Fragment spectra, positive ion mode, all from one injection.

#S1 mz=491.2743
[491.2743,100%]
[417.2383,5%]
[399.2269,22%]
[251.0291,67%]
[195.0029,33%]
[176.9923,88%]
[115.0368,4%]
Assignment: Probably LPG O-16:1, C22H45O8P, as [M+Na]+. Estimated probability 0.70. It comes off at 6.5 min.
Peak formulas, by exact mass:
- 115.0368 = C3H8NaO3+
- 176.9923 = C3H7NaO5P+
- 195.0029 = C3H9NaO6P+
- 251.0291 = C6H13NaO7P+
- 399.2269 = C19H37NaO5P+ (C3H8O3 lost)
- 417.2383 = C19H39NaO6P+ (C3H6O2 lost)
- 491.2743 = C22H45NaO8P+ (precursor)

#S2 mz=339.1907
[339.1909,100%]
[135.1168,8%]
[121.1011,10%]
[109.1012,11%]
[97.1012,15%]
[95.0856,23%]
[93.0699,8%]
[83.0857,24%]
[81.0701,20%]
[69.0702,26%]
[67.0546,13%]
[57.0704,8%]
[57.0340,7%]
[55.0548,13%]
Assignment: Low-mass fragments fit 135.1168 C10H15+, 109.1012 C8H13+, 97.1012 C7H13+, 95.0856 C7H11+, 93.0699 C7H9+, 83.0857 C6H11+, 81.0701 C6H9+, 69.0702 C5H9+, 67.0546 C5H7+, 57.0704 C4H9+, 57.0340 C3H5O+. Formula candidates: C17H27N2O5+, score 0.16. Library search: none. It comes off at 6.5 min.

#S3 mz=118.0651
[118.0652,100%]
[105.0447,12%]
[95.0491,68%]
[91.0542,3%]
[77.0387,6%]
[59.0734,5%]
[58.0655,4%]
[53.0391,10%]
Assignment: Ion formula probably C8H8N+. It comes off at 6.6 min.

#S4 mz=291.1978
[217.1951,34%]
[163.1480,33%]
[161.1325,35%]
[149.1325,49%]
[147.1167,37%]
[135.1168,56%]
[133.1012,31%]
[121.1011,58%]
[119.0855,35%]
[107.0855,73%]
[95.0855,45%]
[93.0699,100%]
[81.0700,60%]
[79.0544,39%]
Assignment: Low-mass fragments fit 81.0700 C6H9+, 79.0544 C6H7+. No formula scored well. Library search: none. It comes off at 6.7 min.

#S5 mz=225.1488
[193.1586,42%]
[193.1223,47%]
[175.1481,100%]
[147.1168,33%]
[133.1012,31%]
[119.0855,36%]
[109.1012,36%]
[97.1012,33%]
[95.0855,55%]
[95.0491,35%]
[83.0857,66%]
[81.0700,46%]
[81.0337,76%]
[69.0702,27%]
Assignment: Ion C13H21O3+, likely [M+H]+ of C13H20O3; structure open. Class: Fatty Acyls. Estimated probability 0.83. It comes off at 6.7 min.
Peak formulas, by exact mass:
- 69.0702 = C5H9+ (C8H12O3 lost)
- 81.0337 = C5H5O+ (C8H16O2 lost)
- 81.0700 = C6H9+ (C7H12O3 lost)
- 83.0857 = C6H11+ (C7H10O3 lost)
- 95.0491 = C6H7O+ (C7H14O2 lost)
- 95.0855 = C7H11+ (C6H10O3 lost)
- 97.1012 = C7H13+ (C6H8O3 lost)
- 109.1012 = C8H13+ (C5H8O3 lost)
- 119.0855 = C9H11+ (C4H10O3 lost)
- 133.1012 = C10H13+ (C3H8O3 lost)
- 147.1168 = C11H15+ (C2H6O3 lost)
- 193.1223 = C12H17O2+ (CH4O lost)
Possible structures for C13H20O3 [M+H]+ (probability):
- 36% methyl 8-(furan-2-yl)octanoate, COC(=O)CCCCCCCc1ccco1
- 3% Methyl jasmonate, CCC=CCC1C(=O)CCC1CC(=O)OC
- 61% something else

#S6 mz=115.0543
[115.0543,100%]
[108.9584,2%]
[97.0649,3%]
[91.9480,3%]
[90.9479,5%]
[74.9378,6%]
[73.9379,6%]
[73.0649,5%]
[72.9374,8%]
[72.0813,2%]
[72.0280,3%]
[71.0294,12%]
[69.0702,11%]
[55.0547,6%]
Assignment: No formula scored well. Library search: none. It comes off at 6.7 min.

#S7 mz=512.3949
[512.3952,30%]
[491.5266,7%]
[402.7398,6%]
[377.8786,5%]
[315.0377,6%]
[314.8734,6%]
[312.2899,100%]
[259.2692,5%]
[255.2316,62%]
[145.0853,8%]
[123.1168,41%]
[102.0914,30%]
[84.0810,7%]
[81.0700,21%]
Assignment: Ion C29H54NO6+, likely [M+H]+ of C29H53NO6; structure open. Estimated probability 0.76. It comes off at 6.7 min.
Peak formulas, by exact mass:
- 81.0700 = C6H9+
- 84.0810 = C5H10N+
- 102.0914 = C5H12NO+
- 123.1168 = C9H15+
- 145.0853 = C7H13O3+
- 255.2316 = C16H31O2+
- 312.2899 = C19H38NO2+
- 512.3952 = C29H54NO6+ (precursor)
Possible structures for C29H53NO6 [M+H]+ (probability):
- 17% CCCCCCCCCCCCCC(=O)OCCN1C(C)(C)CC(OC(=O)CCC(=O)O)CC1(C)C (in silico)
- 83% something else

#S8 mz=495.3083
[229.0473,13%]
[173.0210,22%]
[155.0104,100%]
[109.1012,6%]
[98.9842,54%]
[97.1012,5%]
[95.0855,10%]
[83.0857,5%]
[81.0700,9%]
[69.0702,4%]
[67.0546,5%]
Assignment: Ion C24H48O8P+, likely [M+H]+ of C24H47O8P; structure open. Estimated probability 0.99. It comes off at 6.7 min.
Peak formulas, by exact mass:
- 67.0546 = C5H7+
- 69.0702 = C5H9+
- 81.0700 = C6H9+
- 83.0857 = C6H11+
- 95.0855 = C7H11+
- 97.1012 = C7H13+
- 98.9842 = H4O4P+
- 109.1012 = C8H13+
- 155.0104 = C3H8O5P+
- 173.0210 = C3H10O6P+
- 229.0473 = C6H14O7P+

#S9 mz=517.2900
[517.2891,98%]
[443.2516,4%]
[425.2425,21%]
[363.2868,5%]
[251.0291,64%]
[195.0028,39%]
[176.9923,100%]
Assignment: Tentatively the lipid LPG O-18:2 (C24H47O8P, [M+Na]+). Estimated probability 0.66. It comes off at 6.7 min.
Peak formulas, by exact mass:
- 176.9923 = C3H7NaO5P+
- 195.0028 = C3H9NaO6P+
- 251.0291 = C6H13NaO7P+
- 363.2868 = C21H40NaO3+ (C3H7O5P lost)
- 425.2425 = C21H39NaO5P+ (C3H8O3 lost)
- 517.2891 = C24H47NaO8P+ (precursor)

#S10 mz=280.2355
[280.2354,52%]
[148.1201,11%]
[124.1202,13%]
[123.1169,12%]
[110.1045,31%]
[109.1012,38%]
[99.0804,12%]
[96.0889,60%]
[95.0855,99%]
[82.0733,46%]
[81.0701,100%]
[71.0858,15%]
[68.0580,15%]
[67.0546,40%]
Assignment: Ion formula C18H31O2+; adduct and structure open. Class: Fatty Acyls. The selected precursor is its M+1 isotope peak. Estimated probability 0.98. It comes off at 6.8 min.

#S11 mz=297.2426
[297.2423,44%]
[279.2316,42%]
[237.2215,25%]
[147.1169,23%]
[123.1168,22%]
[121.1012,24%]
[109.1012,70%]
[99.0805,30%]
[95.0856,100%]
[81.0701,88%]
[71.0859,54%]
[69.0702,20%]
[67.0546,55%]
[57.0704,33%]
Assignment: Tentatively the lipid FA 18:1;O2 (C18H34O4, [M+H-H2O]+). Estimated probability 0.54. It comes off at 6.8 min.
Peak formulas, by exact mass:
- 57.0704 = C4H9+
- 67.0546 = C5H7+
- 69.0702 = C5H9+
- 71.0859 = C5H11+
- 81.0701 = C6H9+
- 95.0856 = C7H11+
- 99.0805 = C6H11O+ (C12H22O2 lost)
- 109.1012 = C8H13+ (C10H20O3 lost)
- 123.1168 = C9H15+ (C9H18O3 lost)
- 147.1169 = C11H15+ (C7H18O3 lost)
- 237.2215 = C16H29O+ (C2H4O2 lost)
- 279.2316 = C18H31O2+ (H2O lost)
- 297.2423 = C18H33O3+ (precursor)

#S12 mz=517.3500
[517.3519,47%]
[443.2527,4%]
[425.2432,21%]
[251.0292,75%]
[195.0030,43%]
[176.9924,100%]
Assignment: Ion formula probably C29H50NaO6+. This ion alone may not settle the call. It comes off at 6.8 min.

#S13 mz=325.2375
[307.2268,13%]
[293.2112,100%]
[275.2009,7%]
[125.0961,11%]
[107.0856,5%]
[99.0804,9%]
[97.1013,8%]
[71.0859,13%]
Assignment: Tentatively the lipid FA 18:3;O2 methyl ester (C19H32O4, [M+H]+). Estimated probability 0.67. It comes off at 6.9 min.
Peak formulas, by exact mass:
- 71.0859 = C5H11+
- 97.1013 = C7H13+
- 99.0804 = C6H11O+
- 107.0856 = C8H11+
- 125.0961 = C8H13O+
- 275.2009 = C18H27O2+ (CH6O2 lost)
- 293.2112 = C18H29O3+ (CH4O lost)
- 307.2268 = C19H31O3+ (H2O lost)

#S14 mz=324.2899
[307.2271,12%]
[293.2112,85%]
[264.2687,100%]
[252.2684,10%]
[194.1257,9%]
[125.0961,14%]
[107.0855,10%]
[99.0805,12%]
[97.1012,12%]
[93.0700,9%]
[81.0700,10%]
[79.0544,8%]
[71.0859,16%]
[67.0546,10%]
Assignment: Ion formula probably C20H38NO2+. Estimated probability 0.54. It comes off at 6.9 min.
Peak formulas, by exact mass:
- 67.0546 = C5H7+
- 71.0859 = C5H11+
- 79.0544 = C6H7+
- 81.0700 = C6H9+
- 93.0700 = C7H9+
- 97.1012 = C7H13+
- 99.0805 = C6H11O+
- 107.0855 = C8H11+
- 125.0961 = C8H13O+ (C12H25NO lost)
- 252.2684 = C17H34N+ (C3H4O2 lost)
- 264.2687 = C18H34N+ (C2H4O2 lost)

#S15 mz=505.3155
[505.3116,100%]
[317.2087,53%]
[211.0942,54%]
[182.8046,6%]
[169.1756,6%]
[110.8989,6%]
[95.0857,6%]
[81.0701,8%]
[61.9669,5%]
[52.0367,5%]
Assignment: Ion formula probably C27H46NaO7+. This scan alone may not settle the call. Estimated probability 0.57. It comes off at 6.9 min.
Peak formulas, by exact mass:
- 81.0701 = C6H9+
- 95.0857 = C7H11+
- 211.0942 = C9H16NaO4+
- 317.2087 = C18H30NaO3+ (C9H16O4 lost)
- 505.3116 = C27H46NaO7+ (precursor)

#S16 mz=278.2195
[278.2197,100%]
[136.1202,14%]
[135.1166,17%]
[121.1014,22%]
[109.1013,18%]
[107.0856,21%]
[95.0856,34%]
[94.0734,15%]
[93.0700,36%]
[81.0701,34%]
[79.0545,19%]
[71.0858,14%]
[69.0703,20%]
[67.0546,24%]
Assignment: Ion formula C18H29O2+; adduct and structure open. The selected precursor is its M+1 isotope peak. Estimated probability 0.98. It comes off at 6.9 min.

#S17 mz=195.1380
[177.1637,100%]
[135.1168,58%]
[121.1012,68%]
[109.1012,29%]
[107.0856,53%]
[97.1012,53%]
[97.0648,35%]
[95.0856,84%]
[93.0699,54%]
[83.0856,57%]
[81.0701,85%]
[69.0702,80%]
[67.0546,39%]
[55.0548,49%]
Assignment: Ion formula C12H19O2+; adduct and structure open. Estimated probability 0.99. It comes off at 7.0 min.
Peak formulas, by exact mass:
- 55.0548 = C4H7+ (C8H12O2 lost)
- 67.0546 = C5H7+ (C7H12O2 lost)
- 69.0702 = C5H9+ (C7H10O2 lost)
- 81.0701 = C6H9+ (C6H10O2 lost)
- 83.0856 = C6H11+ (C6H8O2 lost)
- 93.0699 = C7H9+ (C5H10O2 lost)
- 95.0856 = C7H11+ (C5H8O2 lost)
- 97.0648 = C6H9O+ (C6H10O lost)
- 97.1012 = C7H13+ (C5H6O2 lost)
- 107.0856 = C8H11+ (C4H8O2 lost)
- 109.1012 = C8H13+ (C4H6O2 lost)
- 135.1168 = C10H15+ (C2H4O2 lost)

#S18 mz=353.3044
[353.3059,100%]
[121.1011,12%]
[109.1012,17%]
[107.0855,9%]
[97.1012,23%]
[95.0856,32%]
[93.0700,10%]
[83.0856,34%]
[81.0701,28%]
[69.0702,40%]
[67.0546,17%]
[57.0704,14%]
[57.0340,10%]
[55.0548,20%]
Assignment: Probably MG 19:1, C22H42O4, as [M+H-H2O]+. Estimated probability 0.86. It comes off at 7.0 min.
Peak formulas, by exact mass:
- 55.0548 = C4H7+
- 57.0340 = C3H5O+
- 57.0704 = C4H9+
- 67.0546 = C5H7+
- 69.0702 = C5H9+
- 81.0701 = C6H9+
- 83.0856 = C6H11+
- 93.0700 = C7H9+
- 95.0856 = C7H11+
- 97.1012 = C7H13+
- 107.0855 = C8H11+
- 109.1012 = C8H13+
- 353.3059 = C22H41O3+ (precursor)

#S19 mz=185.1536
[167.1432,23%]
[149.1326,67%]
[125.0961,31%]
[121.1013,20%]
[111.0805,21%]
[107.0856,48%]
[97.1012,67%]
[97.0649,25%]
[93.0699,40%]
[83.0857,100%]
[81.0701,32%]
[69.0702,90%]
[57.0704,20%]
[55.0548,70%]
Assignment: Likely delta-Undecalactone, CCCCCCC1CCCC(=O)O1 or a close isomer (C11H20O2, [M+H]+). Estimated probability 0.79. It comes off at 7.0 min.
Peak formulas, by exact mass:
- 55.0548 = C4H7+ (C7H14O2 lost)
- 57.0704 = C4H9+ (C7H12O2 lost)
- 69.0702 = C5H9+ (C6H12O2 lost)
- 81.0701 = C6H9+ (C5H12O2 lost)
- 83.0857 = C6H11+ (C5H10O2 lost)
- 93.0699 = C7H9+ (C4H12O2 lost)
- 97.0649 = C6H9O+ (C5H12O lost)
- 97.1012 = C7H13+ (C4H8O2 lost)
- 107.0856 = C8H11+ (C3H10O2 lost)
- 111.0805 = C7H11O+ (C4H10O lost)
- 125.0961 = C8H13O+ (C3H8O lost)
- 149.1326 = C11H17+ (2 H2O lost)
- 167.1432 = C11H19O+ (H2O lost)
Possible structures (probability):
- 24% delta-Undecalactone, CCCCCCC1CCCC(=O)O1 as [M+H]+
- 6% 11-hydroxyundecanoic acid, O=C(O)CCCCCCCCCCO as [M+H-H2O]+
- 4% CCCCCCC1(C)CCC(=O)O1 as [M+H]+
- 66% something else

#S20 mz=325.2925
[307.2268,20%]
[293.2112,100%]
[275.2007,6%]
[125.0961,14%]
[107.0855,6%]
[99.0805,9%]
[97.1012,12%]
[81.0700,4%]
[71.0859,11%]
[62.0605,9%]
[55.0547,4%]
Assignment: Low-mass fragments fit 125.0961 C8H13O+, 107.0855 C8H11+, 99.0805 C6H11O+, 97.1012 C7H13+, 71.0859 C5H11+, 62.0605 C2H8NO+. No formula scored well. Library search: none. It comes off at 7.1 min.

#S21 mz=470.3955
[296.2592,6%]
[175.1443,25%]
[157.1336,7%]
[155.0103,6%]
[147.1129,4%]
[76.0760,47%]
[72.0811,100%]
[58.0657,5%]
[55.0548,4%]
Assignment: Ion formula probably C26H52N3O4+. This ion alone may not settle the call. Estimated probability 0.63. It comes off at 7.1 min.
Peak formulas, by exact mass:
- 55.0548 = C4H7+
- 58.0657 = C3H8N+
- 72.0811 = C4H10N+
- 76.0760 = C3H10NO+
- 147.1129 = C6H15N2O2+
- 157.1336 = C8H17N2O+
- 175.1443 = C8H19N2O2+
- 296.2592 = C18H34NO2+ (C8H18N2O2 lost)

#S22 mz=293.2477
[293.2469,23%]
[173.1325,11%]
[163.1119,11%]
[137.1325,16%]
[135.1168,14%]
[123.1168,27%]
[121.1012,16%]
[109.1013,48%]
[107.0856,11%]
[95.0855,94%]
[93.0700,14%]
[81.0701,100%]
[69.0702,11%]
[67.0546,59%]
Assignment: Tentatively the lipid FA 18:3 methyl ester (C19H32O2, [M+H]+). Estimated probability 0.59. It comes off at 7.1 min.
Peak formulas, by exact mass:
- 67.0546 = C5H7+
- 69.0702 = C5H9+
- 81.0701 = C6H9+
- 93.0700 = C7H9+
- 95.0855 = C7H11+ (C12H22O2 lost)
- 107.0856 = C8H11+ (C11H22O2 lost)
- 109.1013 = C8H13+ (C11H20O2 lost)
- 123.1168 = C9H15+ (C10H18O2 lost)
- 135.1168 = C10H15+ (C9H18O2 lost)
- 137.1325 = C10H17+ (C9H16O2 lost)
- 163.1119 = C11H15O+ (C8H18O lost)
- 293.2469 = C19H33O2+ (precursor)

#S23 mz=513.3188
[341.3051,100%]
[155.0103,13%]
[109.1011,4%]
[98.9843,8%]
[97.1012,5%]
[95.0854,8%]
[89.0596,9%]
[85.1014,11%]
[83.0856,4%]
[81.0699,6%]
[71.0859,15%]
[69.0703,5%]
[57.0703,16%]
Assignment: Probably LPG 18:0, C24H49O9P, as [M+H]+. Estimated probability 0.71. It comes off at 7.1 min.
Peak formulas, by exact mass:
- 57.0703 = C4H9+
- 69.0703 = C5H9+
- 71.0859 = C5H11+
- 81.0699 = C6H9+
- 83.0856 = C6H11+
- 85.1014 = C6H13+
- 89.0596 = C4H9O2+
- 95.0854 = C7H11+
- 97.1012 = C7H13+
- 98.9843 = H4O4P+
- 109.1011 = C8H13+
- 155.0103 = C3H8O5P+
- 341.3051 = C21H41O3+ (C3H9O6P lost)

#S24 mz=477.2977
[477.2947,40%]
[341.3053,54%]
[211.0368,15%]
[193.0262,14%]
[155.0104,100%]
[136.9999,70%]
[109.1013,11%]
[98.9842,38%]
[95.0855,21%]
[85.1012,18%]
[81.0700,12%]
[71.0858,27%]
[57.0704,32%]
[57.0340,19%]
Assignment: Ion formula probably C24H46O7P+. This ion alone may not settle the call. Estimated probability 0.75. It comes off at 7.1 min.
Peak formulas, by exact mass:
- 57.0340 = C3H5O+
- 57.0704 = C4H9+
- 71.0858 = C5H11+
- 81.0700 = C6H9+
- 85.1012 = C6H13+
- 95.0855 = C7H11+
- 98.9842 = H4O4P+
- 109.1013 = C8H13+
- 136.9999 = C3H6O4P+
- 155.0104 = C3H8O5P+
- 193.0262 = C6H10O5P+
- 211.0368 = C6H12O6P+
- 341.3053 = C21H41O3+ (C3H5O4P lost)
- 477.2947 = C24H46O7P+ (precursor)

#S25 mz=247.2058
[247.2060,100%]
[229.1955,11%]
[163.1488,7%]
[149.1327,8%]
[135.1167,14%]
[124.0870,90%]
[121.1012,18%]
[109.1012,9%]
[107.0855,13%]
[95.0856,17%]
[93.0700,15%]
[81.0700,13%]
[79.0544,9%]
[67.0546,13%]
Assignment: Ion formula C17H27O+; adduct and structure open. Estimated probability 1.00. It comes off at 7.2 min.
Peak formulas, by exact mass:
- 67.0546 = C5H7+ (C12H20O lost)
- 79.0544 = C6H7+ (C11H20O lost)
- 81.0700 = C6H9+ (C11H18O lost)
- 93.0700 = C7H9+ (C10H18O lost)
- 95.0856 = C7H11+ (C10H16O lost)
- 107.0855 = C8H11+ (C9H16O lost)
- 109.1012 = C8H13+ (C9H14O lost)
- 135.1167 = C10H15+ (C7H12O lost)
- 149.1327 = C11H17+ (C6H10O lost)
- 163.1488 = C12H19+ (C5H8O lost)
- 229.1955 = C17H25+ (H2O lost)
- 247.2060 = C17H27O+ (precursor)

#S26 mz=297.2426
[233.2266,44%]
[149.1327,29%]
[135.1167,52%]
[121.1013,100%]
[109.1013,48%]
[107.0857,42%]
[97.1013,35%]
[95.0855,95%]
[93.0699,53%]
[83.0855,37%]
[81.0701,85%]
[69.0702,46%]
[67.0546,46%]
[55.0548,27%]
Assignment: Tentatively the lipid FA 18:1;O2 (C18H34O4, [M+H-H2O]+). Estimated probability 0.54. It comes off at 7.2 min.
Peak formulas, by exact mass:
- 55.0548 = C4H7+
- 67.0546 = C5H7+
- 69.0702 = C5H9+
- 81.0701 = C6H9+
- 83.0855 = C6H11+
- 93.0699 = C7H9+
- 95.0855 = C7H11+
- 97.1013 = C7H13+
- 107.0857 = C8H11+ (C10H22O3 lost)
- 109.1013 = C8H13+ (C10H20O3 lost)
- 135.1167 = C10H15+ (C8H18O3 lost)
- 149.1327 = C11H17+ (C7H16O3 lost)
- 233.2266 = C17H29+ (CH2O2 + H2O lost)

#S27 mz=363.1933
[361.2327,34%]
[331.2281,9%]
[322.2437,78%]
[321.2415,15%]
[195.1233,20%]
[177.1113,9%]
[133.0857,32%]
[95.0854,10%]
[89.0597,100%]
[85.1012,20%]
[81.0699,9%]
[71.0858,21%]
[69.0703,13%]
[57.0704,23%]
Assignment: Ion formula probably C19H32KO4+. This ion alone may not settle the call. Estimated probability 0.62. It comes off at 7.2 min.
Peak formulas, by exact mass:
- 57.0704 = C4H9+
- 69.0703 = C5H9+
- 71.0858 = C5H11+
- 81.0699 = C6H9+
- 85.1012 = C6H13+
- 95.0854 = C7H11+

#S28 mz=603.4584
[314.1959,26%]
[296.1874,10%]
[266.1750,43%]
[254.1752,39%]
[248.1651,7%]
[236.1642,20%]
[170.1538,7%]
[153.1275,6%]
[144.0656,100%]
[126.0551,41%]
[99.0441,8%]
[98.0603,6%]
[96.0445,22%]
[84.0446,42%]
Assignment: Ion formula probably C32H63N2O8+. Estimated probability 0.69. It comes off at 7.2 min.
Peak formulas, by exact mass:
- 84.0446 = C4H6NO+
- 96.0445 = C5H6NO+
- 98.0603 = C5H8NO+
- 99.0441 = C5H7O2+
- 126.0551 = C6H8NO2+
- 144.0656 = C6H10NO3+
- 153.1275 = C10H17O+
- 170.1538 = C10H20NO+
- 236.1642 = C14H22NO2+
- 248.1651 = C15H22NO2+
- 254.1752 = C14H24NO3+
- 266.1750 = C15H24NO3+
- 296.1874 = C19H24N2O+•
- 314.1959 = C16H28NO5+

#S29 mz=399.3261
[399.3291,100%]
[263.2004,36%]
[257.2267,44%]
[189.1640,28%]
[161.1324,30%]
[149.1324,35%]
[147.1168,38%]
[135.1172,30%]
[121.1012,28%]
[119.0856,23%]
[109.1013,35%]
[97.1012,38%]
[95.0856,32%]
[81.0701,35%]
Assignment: Low-mass fragments fit 161.1324 C12H17+, 149.1324 C11H17+, 147.1168 C11H15+, 135.1172 C10H15+, 119.0856 C9H11+, 109.1013 C8H13+, 97.1012 C7H13+, 95.0856 C7H11+, 81.0701 C6H9+. No formula scored well. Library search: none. It comes off at 7.3 min.

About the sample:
Source given for the study: environmental samples
Instrument: Q Exactive
Preparation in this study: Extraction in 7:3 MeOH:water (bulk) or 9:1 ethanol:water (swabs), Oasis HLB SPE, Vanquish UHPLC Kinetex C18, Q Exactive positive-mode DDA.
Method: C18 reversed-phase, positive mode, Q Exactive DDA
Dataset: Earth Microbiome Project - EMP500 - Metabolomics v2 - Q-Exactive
